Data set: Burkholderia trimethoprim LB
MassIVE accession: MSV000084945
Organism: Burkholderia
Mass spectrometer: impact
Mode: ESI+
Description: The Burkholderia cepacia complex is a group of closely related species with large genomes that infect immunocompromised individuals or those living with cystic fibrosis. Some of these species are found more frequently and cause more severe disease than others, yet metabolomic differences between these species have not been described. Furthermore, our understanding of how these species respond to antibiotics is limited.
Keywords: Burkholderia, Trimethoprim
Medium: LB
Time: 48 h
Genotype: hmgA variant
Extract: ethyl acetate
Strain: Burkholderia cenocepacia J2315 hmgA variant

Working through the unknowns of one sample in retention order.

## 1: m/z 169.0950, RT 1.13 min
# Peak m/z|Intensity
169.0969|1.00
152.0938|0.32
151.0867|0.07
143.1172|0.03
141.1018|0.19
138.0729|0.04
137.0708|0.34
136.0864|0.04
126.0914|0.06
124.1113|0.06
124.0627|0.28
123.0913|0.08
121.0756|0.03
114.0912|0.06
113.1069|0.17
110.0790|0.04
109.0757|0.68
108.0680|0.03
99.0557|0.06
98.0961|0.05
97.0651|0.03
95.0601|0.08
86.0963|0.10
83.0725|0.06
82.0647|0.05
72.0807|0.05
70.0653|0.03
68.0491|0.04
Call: Best ion formula, uncertain: C8H13N2O2+. The call may need more than this one scan. (p = 0.73).
Annotated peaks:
m/z 68.0491 C4H6N+
m/z 70.0653 C4H8N+ (C4H5NO2 lost)
m/z 72.0807 C4H10N+ (C4H3NO2 lost)
m/z 82.0647 C5H8N+ (C3H5NO2 lost)
m/z 86.0963 C5H12N+ (C3HNO2 lost)
m/z 95.0601 C5H7N2+ (C3H6O2 lost)
m/z 97.0651 C6H9O+ (C2H4N2O lost)
m/z 98.0961 C6H12N+ (C2HNO2 lost)
m/z 99.0557 C4H7N2O+ (C4H6O lost)
m/z 109.0757 C6H9N2+ (C2H4O2 lost)
m/z 113.1069 C6H13N2+ (C2O2 lost)
m/z 114.0912 C6H12NO+ (C2HNO lost)
m/z 121.0756 C7H9N2+ (CH4O2 lost)
m/z 123.0913 C7H11N2+ (CH2O2 lost)
m/z 124.0627 C6H8N2O+•
m/z 126.0914 C7H12NO+ (HNCO lost)
m/z 137.0708 C7H9N2O+ (CH4O lost)
m/z 141.1018 C7H13N2O+ (CO lost)
m/z 151.0867 C8H11N2O+ (H2O lost)
m/z 152.0938 C8H12N2O+•
m/z 169.0969 precursor

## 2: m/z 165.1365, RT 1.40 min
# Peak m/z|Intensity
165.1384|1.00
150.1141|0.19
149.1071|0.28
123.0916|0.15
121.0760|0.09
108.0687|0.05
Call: C10H17N2+; most likely C10H16N2 as [M+H]+. No structure assigned. Class: Diazines. (p = 0.90).
Annotated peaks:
m/z 108.0687 C6H8N2+•
m/z 121.0760 C7H9N2+ (C3H8 lost)
m/z 123.0916 C7H11N2+ (C3H6 lost)
m/z 149.1071 C9H13N2+ (CH4 lost)
m/z 150.1141 C9H14N2+•
m/z 165.1384 precursor

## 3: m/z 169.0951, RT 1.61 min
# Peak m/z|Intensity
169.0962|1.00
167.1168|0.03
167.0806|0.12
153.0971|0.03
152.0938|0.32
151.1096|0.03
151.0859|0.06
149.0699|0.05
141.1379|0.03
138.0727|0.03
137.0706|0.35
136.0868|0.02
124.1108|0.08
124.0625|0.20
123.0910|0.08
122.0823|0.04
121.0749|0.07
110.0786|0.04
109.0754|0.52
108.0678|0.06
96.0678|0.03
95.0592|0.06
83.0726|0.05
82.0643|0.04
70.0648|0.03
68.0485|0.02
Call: Neutral losses: H2O to 151.0859, CH4O to 137.0706, CH2O2 to 123.0910, C2H4O2 to 109.0754. Tentative formulas, best first: C8H13N2O2+ (score 0.86, explains 74%). The first would be C8H12N2O2 as [M+H]+. If C8H13N2O2+: peaks explained: 151.0859 C8H11N2O+, 137.0706 C7H9N2O+, 123.0910 C7H11N2+, 109.0754 C6H9N2+, 82.0643 C5H8N+, 70.0648 C4H8N+, 68.0485 C4H6N+. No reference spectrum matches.

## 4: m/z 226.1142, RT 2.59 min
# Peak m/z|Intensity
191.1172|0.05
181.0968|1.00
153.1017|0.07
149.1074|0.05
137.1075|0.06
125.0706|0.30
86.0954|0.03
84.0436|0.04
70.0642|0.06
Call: Small ions: 149.1074 C9H13N2+, 137.1075 C8H13N2+, 70.0642 C4H8N+. No formula scored well. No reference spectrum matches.

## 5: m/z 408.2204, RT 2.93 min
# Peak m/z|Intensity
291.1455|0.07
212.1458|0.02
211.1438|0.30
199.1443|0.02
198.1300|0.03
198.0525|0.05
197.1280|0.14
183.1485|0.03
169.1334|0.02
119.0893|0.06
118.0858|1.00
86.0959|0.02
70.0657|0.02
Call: Small ions: 118.0858 C5H12NO2+. No formula scored well. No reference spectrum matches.

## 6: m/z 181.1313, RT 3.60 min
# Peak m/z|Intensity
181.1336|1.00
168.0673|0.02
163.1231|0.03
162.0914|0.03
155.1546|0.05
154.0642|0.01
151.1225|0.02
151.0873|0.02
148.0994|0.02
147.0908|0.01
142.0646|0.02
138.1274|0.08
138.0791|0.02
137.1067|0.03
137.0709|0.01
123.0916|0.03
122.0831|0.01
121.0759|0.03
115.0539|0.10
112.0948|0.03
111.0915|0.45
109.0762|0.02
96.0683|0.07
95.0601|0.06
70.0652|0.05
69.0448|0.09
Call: C10H17N2O+; most likely C10H16N2O as [M+H]+. No structure assigned. (p = 0.89).
Annotated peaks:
m/z 69.0448 C3H5N2+
m/z 70.0652 C4H8N+
m/z 95.0601 C5H7N2+ (C5H10O lost)
m/z 109.0762 C6H9N2+ (C4H8O lost)
m/z 111.0915 C6H11N2+ (C4H6O lost)
m/z 121.0759 C7H9N2+ (C3H8O lost)
m/z 123.0916 C7H11N2+ (C3H6O lost)
m/z 137.1067 C8H13N2+ (C2H4O lost)
m/z 138.1274 C9H16N+ (HNCO lost)
m/z 163.1231 C10H15N2+ (H2O lost)
m/z 181.1336 precursor
Ranked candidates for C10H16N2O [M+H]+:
2-(2-propan-2-ylimidazol-1-yl)cyclobutan-1-ol, CC(C)c1nccn1C1CCC1O: 0.12
not listed: 0.88

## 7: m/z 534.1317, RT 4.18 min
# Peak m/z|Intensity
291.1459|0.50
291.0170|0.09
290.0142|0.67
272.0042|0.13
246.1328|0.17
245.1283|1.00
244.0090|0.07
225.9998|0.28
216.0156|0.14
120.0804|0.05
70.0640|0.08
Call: Small ions: 120.0804 C8H10N+. Tentative formulas, best first: C23H24N3O12+ (score 0.20, explains 95%). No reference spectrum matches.

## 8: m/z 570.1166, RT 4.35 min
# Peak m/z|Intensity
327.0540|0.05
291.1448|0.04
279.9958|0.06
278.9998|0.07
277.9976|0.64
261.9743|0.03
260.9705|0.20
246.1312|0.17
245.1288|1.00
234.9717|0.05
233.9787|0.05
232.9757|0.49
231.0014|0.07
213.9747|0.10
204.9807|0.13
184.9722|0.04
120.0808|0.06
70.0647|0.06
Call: Small ions: 120.0808 C8H10N+, 70.0647 C4H8N+. Tentative formulas, best first: C29H25NNaO8S+ (score 0.10, explains 100%). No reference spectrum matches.

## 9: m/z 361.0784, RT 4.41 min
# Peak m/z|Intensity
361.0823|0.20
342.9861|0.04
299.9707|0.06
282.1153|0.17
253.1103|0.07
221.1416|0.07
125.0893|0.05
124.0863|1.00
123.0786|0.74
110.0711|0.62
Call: Small ions: 124.0863 C6H10N3+. Tentative formulas, best first: C12H17N4O7S+ (score 0.15, explains 68%). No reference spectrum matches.

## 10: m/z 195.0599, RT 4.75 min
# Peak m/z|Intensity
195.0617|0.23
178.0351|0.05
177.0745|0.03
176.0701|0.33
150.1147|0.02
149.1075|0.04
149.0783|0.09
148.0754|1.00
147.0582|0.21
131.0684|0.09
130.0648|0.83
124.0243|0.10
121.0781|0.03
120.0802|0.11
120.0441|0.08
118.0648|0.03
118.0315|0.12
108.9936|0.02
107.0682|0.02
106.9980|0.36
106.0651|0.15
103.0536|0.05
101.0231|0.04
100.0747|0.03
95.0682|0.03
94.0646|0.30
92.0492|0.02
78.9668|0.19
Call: Best ion formula, uncertain: C6H15N2OS2+. The call may need more than this one scan. Much of the strong signal is not assigned to this ion.

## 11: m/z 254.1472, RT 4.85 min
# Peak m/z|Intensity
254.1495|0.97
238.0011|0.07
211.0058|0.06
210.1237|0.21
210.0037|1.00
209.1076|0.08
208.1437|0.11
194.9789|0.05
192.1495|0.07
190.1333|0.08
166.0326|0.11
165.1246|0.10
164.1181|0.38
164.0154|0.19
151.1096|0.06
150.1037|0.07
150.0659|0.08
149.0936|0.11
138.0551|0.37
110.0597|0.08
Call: Neutral losses: CH2O2 to 208.1437. No formula scored well. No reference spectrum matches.

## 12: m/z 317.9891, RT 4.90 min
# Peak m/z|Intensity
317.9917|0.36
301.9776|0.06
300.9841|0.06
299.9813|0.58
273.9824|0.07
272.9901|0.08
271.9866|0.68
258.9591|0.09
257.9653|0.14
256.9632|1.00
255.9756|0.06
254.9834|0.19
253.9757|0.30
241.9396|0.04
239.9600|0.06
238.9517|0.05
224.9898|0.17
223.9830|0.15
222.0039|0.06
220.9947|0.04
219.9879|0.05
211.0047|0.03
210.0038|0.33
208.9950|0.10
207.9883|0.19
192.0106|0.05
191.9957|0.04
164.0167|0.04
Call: Reads as inorganic or metal-containing ion. (p = 0.80)

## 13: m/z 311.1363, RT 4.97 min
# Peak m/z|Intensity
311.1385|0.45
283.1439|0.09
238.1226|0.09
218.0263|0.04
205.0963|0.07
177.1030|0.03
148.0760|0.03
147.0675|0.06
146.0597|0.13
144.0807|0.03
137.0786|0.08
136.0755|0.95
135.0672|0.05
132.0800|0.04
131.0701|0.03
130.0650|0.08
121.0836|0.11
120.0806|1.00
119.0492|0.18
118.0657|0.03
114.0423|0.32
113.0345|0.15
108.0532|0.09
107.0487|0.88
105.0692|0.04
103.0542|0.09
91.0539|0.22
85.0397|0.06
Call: [M+H]+ of C18H18N2O3; probably cyclo(L-Tyr-Phe), O=C1NC(Cc2ccc(O)cc2)C(=O)NC1Cc1ccccc1 or a near isomer. Class: Carboxylic acids and derivatives. (p = 0.74).
Annotated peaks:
m/z 85.0397 C3H5N2O+
m/z 91.0539 C7H7+
m/z 103.0542 C8H7+
m/z 107.0487 C7H7O+
m/z 113.0345 C4H5N2O2+
m/z 119.0492 C8H7O+
m/z 120.0806 C8H10N+
m/z 130.0650 C9H8N+
m/z 132.0800 C9H10N+
m/z 136.0755 C8H10NO+
m/z 146.0597 C9H8NO+
m/z 205.0963 C11H13N2O2+
m/z 238.1226 C16H16NO+ (C2H3NO2 lost)
m/z 283.1439 C17H19N2O2+ (CO lost)
m/z 311.1385 precursor
Ranked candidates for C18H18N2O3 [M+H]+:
cyclo(L-Tyr-Phe), O=C1NC(Cc2ccc(O)cc2)C(=O)NC1Cc1ccccc1: 0.74
not listed: 0.26

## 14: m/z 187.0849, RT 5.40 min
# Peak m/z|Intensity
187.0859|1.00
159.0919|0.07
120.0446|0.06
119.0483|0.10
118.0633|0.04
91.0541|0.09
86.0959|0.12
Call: C11H11N2O+; most likely C11H10N2O as [M+H]+. No structure assigned. (p = 0.71).
Annotated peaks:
m/z 91.0541 C7H7+ (C4H4N2O lost)
m/z 119.0483 C8H7O+ (C3H4N2 lost)
m/z 120.0446 C7H6NO+ (C4H5N lost)
m/z 159.0919 C10H11N2+ (CO lost)
m/z 187.0859 precursor
Ranked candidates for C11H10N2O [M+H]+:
4-(2-methylpyrimidin-4-yl)phenol, Cc1nccc(-c2ccc(O)cc2)n1: 0.06
2-(6-methylpyrimidin-4-yl)phenol, Cc1cc(-c2ccccc2O)ncn1: 0.05
Cc1cnc(-c2ccc(O)cc2)cn1 (in silico): 0.03
not listed: 0.86

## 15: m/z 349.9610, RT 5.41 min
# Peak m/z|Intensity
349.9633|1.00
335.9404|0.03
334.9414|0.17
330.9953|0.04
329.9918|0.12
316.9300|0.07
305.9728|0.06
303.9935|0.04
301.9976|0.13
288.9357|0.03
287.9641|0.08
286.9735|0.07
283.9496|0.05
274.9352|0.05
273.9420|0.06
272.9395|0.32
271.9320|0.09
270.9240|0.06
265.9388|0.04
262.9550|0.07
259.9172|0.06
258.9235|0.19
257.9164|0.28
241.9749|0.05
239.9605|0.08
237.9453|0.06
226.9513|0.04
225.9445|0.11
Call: Reads as inorganic or metal-containing ion. (p = 0.80)

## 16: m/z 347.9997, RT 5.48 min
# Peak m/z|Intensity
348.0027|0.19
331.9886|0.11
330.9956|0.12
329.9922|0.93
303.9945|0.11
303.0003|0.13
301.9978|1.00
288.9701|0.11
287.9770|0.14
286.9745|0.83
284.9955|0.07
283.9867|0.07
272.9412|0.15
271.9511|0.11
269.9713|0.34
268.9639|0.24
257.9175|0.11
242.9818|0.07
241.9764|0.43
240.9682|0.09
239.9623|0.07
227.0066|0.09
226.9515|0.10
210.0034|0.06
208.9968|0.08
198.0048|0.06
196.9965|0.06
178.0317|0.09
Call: Best ion formula, uncertain: C12H14NO5S3+. (p = 0.74).
Annotated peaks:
m/z 178.0317 C9H8NOS+
m/z 198.0048 C8H8NOS2+
m/z 210.0034 C9H8NOS2+
m/z 226.9515 C8H5NOS3+•
m/z 241.9764 C9H8NOS3+
m/z 268.9639 C10H7NO2S3+•
m/z 269.9713 C10H8NO2S3+ (C2H6O3 lost)
m/z 271.9511 C9H6NO3S3+ (C3H8O2 lost)
m/z 283.9867 C11H10NO2S3+ (CH2O2 + H2O lost)
m/z 286.9745 C10H9NO3S3+•
m/z 301.9978 C11H12NO3S3+ (CH2O2 lost)
m/z 329.9922 C12H12NO4S3+ (H2O lost)
m/z 348.0027 precursor

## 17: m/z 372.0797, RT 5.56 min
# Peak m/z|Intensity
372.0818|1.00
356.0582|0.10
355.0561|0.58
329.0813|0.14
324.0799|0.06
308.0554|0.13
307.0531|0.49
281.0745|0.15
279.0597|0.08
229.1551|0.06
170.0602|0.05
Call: Neutral losses: NH3 to 355.0561, CH4S to 324.0799. Tentative formulas, best first: C18H18N3O2S2+ (score 0.75, explains 76%); C12H19N3NaO7S+ (score 0.24, explains 76%). The first would be C18H17N3O2S2 as [M+H]+. If C18H18N3O2S2+: main product ions: 355.0561 C18H15N2O2S2+, 324.0799 C17H14N3O2S+, 307.0531 C17H11N2O2S+, 281.0745 C16H13N2OS+, 279.0597 C16H11N2OS+, 170.0602 C11H8NO+. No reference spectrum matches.

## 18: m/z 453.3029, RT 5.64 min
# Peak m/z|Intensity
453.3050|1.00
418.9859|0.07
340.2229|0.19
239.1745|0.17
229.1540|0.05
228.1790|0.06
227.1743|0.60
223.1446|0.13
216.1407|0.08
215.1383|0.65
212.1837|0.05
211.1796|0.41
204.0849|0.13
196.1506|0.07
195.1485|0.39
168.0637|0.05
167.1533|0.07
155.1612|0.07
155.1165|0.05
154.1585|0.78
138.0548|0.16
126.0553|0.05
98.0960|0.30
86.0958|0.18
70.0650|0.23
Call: Best ion formula, uncertain: C23H41N4O5+. (p = 0.70).
Annotated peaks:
m/z 70.0650 C4H8N+
m/z 86.0958 C5H12N+
m/z 98.0960 C6H12N+
m/z 126.0553 C6H8NO2+
m/z 138.0548 C7H8NO2+
m/z 154.1585 C10H20N+
m/z 167.1533 C10H19N2+
m/z 195.1485 C11H19N2O+
m/z 211.1796 C12H23N2O+
m/z 215.1383 C10H19N2O3+
m/z 223.1446 C12H19N2O2+
m/z 227.1743 C12H23N2O2+
m/z 229.1540 C11H21N2O3+
m/z 239.1745 C13H23N2O2+
m/z 340.2229 C17H30N3O4+
m/z 453.3050 precursor

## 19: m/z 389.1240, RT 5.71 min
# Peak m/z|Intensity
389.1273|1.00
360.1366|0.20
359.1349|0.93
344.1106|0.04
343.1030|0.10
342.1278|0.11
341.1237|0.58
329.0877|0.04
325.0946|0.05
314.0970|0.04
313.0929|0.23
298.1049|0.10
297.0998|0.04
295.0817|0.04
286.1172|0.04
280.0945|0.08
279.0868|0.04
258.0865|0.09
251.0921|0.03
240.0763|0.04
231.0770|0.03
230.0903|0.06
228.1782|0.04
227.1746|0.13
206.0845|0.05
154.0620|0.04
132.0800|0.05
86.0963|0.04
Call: Neutral losses: CH4S to 341.1237. Small ions: 132.0800 C9H10N+. No formula scored well. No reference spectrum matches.
